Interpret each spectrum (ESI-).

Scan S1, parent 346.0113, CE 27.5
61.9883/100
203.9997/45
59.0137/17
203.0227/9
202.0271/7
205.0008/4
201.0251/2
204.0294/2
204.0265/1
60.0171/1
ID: Low-mass fragments fit 59.0137 C2H3O2-.

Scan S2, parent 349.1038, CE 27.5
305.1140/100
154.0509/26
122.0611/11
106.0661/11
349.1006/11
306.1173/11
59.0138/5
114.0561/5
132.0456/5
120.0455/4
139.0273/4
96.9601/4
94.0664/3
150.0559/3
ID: Likely formula C16H18N2O7 ([M-H]-, ion C16H17N2O7-). Confidence 0.82.
Assigned peaks: 59.0138 C2H3O2- | 106.0661 C7H8N- | 114.0561 C5H8NO2- | 120.0455 C7H6NO- | 122.0611 C7H8NO- | 132.0456 C8H6NO- | 154.0509 C7H8NO3- loss of C9H9NO4 | 305.1140 C15H17N2O5- loss of CO2 | 349.1006 C16H17N2O7- precursor

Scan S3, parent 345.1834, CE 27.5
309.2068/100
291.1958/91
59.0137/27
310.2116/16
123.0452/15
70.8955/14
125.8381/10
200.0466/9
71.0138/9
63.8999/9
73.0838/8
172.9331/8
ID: Likely formula C18H30O4 ([M+Cl]-, ion C18H30ClO4-). Confidence 0.89.
Assigned peaks: 59.0137 C2H3O2- | 71.0138 C3H3O2- | 123.0452 C7H7O2- | 309.2068 C18H29O4- loss of HCl

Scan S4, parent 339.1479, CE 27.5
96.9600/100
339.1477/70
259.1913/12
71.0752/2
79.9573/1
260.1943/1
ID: Tentative composition C14H27O7S-. Confidence 0.73.
Assigned peaks: 96.9600 HO4S- | 259.1913 C14H27O4- loss of SO3 | 339.1477 C14H27O7S- precursor

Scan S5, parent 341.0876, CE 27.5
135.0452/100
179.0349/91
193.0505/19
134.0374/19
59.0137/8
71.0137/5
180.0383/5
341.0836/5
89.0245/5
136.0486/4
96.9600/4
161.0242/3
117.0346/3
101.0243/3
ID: Likely Caffeic acid 3-glucoside, O=C(O)C=Cc1ccc(O)c(OC2OC(CO)C(O)C(O)C2O)c1 or a close isomer (C15H18O9, [M-H]-). Class: Organooxygen compounds. Confidence 0.85.
Possible structures for C15H18O9 [M-H]- (probability): Glucocaffeic acid, O=C(O)C=Cc1ccc(OC2OC(CO)C(O)C(O)C2O)c(O)c1 (0.10) | Caffeic acid hexoside, O=C(C=Cc1ccc(O)c(O)c1)OC1OC(CO)C(O)C(O)C1O (0.10) | Caffeic acid 3-glucoside, O=C(O)C=Cc1ccc(O)c(OC2OC(CO)C(O)C(O)C2O)c1 (0.06) | not listed (0.74)
Assigned peaks: 59.0137 C2H3O2- | 71.0137 C3H3O2- | 89.0245 C3H5O3- | 134.0374 C8H6O2-• | 135.0452 C8H7O2- | 179.0349 C9H7O4- loss of C6H10O5 | 193.0505 C10H9O4- loss of C5H8O5

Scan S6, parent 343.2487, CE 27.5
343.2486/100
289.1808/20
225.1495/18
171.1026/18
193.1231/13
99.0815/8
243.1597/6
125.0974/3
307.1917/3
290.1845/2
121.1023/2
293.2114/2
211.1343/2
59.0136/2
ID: Ion formula C19H35O5-; adduct and structure open. Class: Fatty Acyls. Confidence 1.00.
Assigned peaks: 59.0136 C2H3O2- | 99.0815 C6H11O- | 121.1023 C9H13- | 125.0974 C8H13O- | 171.1026 C9H15O3- loss of C10H20O2 | 211.1343 C12H19O3- loss of C7H16O2 | 225.1495 C13H21O3- loss of C6H14O2 | 243.1597 C13H23O4- loss of C6H12O | 343.2486 C19H35O5- precursor

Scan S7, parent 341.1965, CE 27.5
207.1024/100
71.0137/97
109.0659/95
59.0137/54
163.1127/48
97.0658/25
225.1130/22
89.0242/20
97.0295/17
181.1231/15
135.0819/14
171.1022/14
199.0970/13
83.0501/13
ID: Likely formula C18H30O6 ([M-H]-, ion C18H29O6-). Confidence 0.83.
Assigned peaks: 59.0137 C2H3O2- | 71.0137 C3H3O2- | 83.0501 C5H7O- | 89.0242 C3H5O3- | 97.0295 C5H5O2- | 97.0658 C6H9O- | 109.0659 C7H9O- | 135.0819 C9H11O- | 163.1127 C11H15O- loss of C7H14O5 | 171.1022 C9H15O3- loss of C9H14O3 | 181.1231 C11H17O2- loss of C7H12O4 | 199.0970 C10H15O4- loss of C8H14O2 | 207.1024 C12H15O3- loss of C6H14O3 | 225.1130 C12H17O4- loss of C6H12O2

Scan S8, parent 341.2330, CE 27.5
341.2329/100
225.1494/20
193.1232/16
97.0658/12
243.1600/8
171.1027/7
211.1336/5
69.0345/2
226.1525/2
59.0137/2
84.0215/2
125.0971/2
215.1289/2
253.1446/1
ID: Tentatively the lipid FA 18:2;O3 methyl ester (C19H34O5, [M-H]-). Confidence 0.57.
Assigned peaks: 59.0137 C2H3O2- | 69.0345 C4H5O- | 97.0658 C6H9O- | 125.0971 C8H13O- | 171.1027 C9H15O3- loss of C10H18O2 | 193.1232 C12H17O2- loss of C7H16O3 | 211.1336 C12H19O3- loss of C7H14O2 | 215.1289 C11H19O4- loss of C8H14O | 225.1494 C13H21O3- loss of C6H12O2 | 243.1600 C13H23O4- loss of C6H10O | 253.1446 C14H21O4- loss of C5H12O | 341.2329 C19H33O5- precursor

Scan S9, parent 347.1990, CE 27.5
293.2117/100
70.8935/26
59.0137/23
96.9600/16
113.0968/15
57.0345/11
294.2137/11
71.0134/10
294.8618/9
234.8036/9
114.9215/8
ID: Likely formula C18H32O4 ([M+Cl]-, ion C18H32ClO4-).

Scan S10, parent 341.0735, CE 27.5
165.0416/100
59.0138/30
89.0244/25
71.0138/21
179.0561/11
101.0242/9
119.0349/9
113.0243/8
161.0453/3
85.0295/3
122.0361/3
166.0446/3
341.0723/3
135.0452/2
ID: Tentative composition C12H13N4O8-. Confidence 0.65.
Assigned peaks: 59.0138 C2H3O2- | 71.0138 C3H3O2- | 89.0244 C3H5O3- | 101.0242 C4H5O3- | 113.0243 C5H5O3- | 119.0349 C4H7O4- | 165.0416 C6H5N4O2- loss of C6H8O6 | 341.0723 C12H13N4O8- precursor

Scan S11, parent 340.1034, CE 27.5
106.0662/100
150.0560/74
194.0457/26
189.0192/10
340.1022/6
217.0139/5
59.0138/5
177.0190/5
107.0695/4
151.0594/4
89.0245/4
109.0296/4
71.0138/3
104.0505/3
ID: Tentative composition C15H18NO8-. Confidence 0.61.
Assigned peaks: 59.0138 C2H3O2- | 106.0662 C7H8N- | 150.0560 C8H8NO2- loss of C7H10O6 | 177.0190 C9H5O4- loss of C6H13NO4 | 194.0457 C9H8NO4- loss of C6H10O4 | 340.1022 C15H18NO8- precursor

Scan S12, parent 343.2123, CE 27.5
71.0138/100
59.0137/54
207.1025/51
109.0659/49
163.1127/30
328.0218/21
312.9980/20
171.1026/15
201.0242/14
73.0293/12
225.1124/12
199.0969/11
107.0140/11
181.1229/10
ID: Tentative composition C18H31O6-. Confidence 0.66.
Assigned peaks: 59.0137 C2H3O2- | 71.0138 C3H3O2- | 73.0293 C3H5O2- | 109.0659 C7H9O- | 163.1127 C11H15O- loss of C7H16O5 | 171.1026 C9H15O3- loss of C9H16O3 | 181.1229 C11H17O2- loss of C7H14O4

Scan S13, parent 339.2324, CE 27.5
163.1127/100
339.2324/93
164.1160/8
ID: Likely 2,2`-Methylenebis(6-tert-butyl-p-cresol), Cc1cc(Cc2cc(C)cc(C(C)(C)C)c2O)c(O)c(C(C)(C)C)c1 (C23H32O2, [M-H]-). Class: Benzene and substituted derivatives. Confidence 0.88.
Possible structures for C23H32O2 [M-H]- (probability): 2,2`-Methylenebis(6-tert-butyl-p-cresol), Cc1cc(Cc2cc(C)cc(C(C)(C)C)c2O)c(O)c(C(C)(C)C)c1 (0.88) | not listed (0.12)
Assigned peaks: 163.1127 C11H15O- from *c1cc(C)cc(C(C)(C)C)c1O | 339.2324 C23H31O2- precursor

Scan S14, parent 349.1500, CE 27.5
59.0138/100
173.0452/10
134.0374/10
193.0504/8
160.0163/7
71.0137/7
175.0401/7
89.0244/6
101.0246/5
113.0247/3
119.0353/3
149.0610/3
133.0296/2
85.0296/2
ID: Likely formula C15H26O9 ([M-H]-, ion C15H25O9-). Confidence 0.74.
Assigned peaks: 59.0138 C2H3O2- | 71.0137 C3H3O2- | 89.0244 C3H5O3- | 101.0246 C4H5O3- | 173.0452 C7H9O5- loss of C8H16O4 | 175.0401 C10H7O3- loss of C5H18O6

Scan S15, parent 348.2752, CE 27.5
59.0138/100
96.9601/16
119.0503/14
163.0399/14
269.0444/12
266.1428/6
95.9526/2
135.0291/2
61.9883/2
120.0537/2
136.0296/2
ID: Likely formula C18H39NO5 ([M-H]-, ion C18H38NO5-). Confidence 0.78.
Possible structures for C18H39NO5 [M-H]- (probability): 6-(dodecylamino)hexane-1,2,3,4,5-pentol, CCCCCCCCCCCCNCC(O)C(O)C(O)C(O)CO (0.12) | 6-[methyl(undecyl)amino]hexane-1,2,3,4,5-pentol, CCCCCCCCCCCN(C)CC(O)C(O)C(O)C(O)CO (0.05) | not listed (0.83)
Assigned peaks: 59.0138 C2H3O2- | 119.0503 C8H7O-

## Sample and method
Organism listed for the study: Coffea arabica
MS platform: Q Exactive
Dataset: Reference metabolome of Coffea arabica, several tissues, redundant spectra removed
